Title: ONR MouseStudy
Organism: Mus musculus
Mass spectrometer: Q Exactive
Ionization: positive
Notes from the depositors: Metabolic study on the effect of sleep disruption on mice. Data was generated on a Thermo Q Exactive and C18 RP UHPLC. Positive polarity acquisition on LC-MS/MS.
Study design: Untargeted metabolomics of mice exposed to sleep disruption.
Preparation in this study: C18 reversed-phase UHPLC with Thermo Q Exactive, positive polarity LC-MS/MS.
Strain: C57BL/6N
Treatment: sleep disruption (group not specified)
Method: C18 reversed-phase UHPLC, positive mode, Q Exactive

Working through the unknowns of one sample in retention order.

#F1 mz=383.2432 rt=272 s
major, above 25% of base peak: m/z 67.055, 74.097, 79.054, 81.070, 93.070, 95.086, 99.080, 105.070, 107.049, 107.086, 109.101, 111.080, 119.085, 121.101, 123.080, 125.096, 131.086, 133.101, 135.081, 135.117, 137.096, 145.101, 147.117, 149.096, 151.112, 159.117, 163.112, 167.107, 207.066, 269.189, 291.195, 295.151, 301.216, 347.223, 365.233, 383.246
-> Losses from the precursor: H2O to 365.233, 2 H2O to 347.223. Main product ions: 167.107 C10H15O2+, 109.101 C8H13+, 107.086 C8H11+, 95.086 C7H11+, 93.070 C7H9+, 81.070 C6H9+. Ion formula probably C21H35O6+. Confidence 0.84.

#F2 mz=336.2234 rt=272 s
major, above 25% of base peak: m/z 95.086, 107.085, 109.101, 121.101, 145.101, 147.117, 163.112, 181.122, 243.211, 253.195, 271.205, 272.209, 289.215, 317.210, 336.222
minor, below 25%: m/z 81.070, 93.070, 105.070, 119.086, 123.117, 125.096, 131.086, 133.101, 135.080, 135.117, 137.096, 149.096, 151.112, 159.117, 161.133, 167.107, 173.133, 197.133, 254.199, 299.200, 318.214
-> Fragments with one fitting formula: 119.086 C9H11+, 109.101 C8H13+, 107.085 C8H11+, 95.086 C7H11+, 93.070 C7H9+. Formula: undetermined. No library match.

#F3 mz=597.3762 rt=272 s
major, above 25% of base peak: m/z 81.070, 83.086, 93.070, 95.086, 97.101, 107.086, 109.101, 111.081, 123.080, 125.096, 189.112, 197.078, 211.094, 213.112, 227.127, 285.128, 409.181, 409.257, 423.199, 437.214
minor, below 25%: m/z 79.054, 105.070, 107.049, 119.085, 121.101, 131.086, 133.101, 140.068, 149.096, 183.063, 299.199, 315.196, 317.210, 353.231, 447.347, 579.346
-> The ion is C36H53O7+. This scan alone may not settle the call. Confidence 0.92.

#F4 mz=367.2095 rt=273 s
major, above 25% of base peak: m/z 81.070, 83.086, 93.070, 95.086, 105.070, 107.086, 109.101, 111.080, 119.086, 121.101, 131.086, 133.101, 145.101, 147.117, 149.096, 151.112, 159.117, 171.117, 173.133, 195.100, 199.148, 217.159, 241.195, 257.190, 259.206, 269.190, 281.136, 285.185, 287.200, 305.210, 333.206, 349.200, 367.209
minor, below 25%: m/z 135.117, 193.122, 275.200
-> Losses from the precursor: H2O to 349.200. Ion formula probably C20H31O6+. Another ion of the same compound would help confirm this. Confidence 0.89.

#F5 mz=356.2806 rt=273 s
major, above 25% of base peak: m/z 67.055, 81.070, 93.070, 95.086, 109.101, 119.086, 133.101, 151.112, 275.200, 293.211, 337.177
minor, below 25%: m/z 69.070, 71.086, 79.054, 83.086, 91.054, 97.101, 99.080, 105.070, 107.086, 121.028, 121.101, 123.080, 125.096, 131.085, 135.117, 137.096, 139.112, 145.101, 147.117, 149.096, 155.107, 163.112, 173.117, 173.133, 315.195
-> Ion C20H38NO4+, likely [M+NH4]+ of C20H34O4; structure open. Confidence 0.89.

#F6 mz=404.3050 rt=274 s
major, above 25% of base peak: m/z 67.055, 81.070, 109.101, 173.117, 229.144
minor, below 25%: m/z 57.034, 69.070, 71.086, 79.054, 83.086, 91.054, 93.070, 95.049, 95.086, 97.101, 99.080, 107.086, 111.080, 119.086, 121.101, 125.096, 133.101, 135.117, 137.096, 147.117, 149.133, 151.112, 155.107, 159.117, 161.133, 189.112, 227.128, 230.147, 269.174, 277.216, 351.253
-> Fragments with one fitting formula: 109.101 C8H13+, 95.086 C7H11+, 93.070 C7H9+, 81.070 C6H9+, 67.055 C5H7+. Formula: undetermined. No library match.

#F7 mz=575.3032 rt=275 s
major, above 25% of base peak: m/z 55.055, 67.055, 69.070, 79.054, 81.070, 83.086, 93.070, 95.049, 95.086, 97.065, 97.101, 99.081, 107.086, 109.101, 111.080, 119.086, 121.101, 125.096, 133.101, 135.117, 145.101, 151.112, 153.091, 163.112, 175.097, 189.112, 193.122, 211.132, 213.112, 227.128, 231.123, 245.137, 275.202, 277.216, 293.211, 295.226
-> Ion formula probably C28H47O12+.

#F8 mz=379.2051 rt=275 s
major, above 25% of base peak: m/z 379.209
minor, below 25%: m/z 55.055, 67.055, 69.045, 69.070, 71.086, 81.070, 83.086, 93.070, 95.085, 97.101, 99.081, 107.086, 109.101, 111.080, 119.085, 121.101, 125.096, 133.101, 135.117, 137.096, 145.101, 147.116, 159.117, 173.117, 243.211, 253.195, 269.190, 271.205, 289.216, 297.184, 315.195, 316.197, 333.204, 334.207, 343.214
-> Fragments with one fitting formula: 109.101 C8H13+, 107.086 C8H11+, 95.085 C7H11+, 83.086 C6H11+, 81.070 C6H9+. Formula: undetermined. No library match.
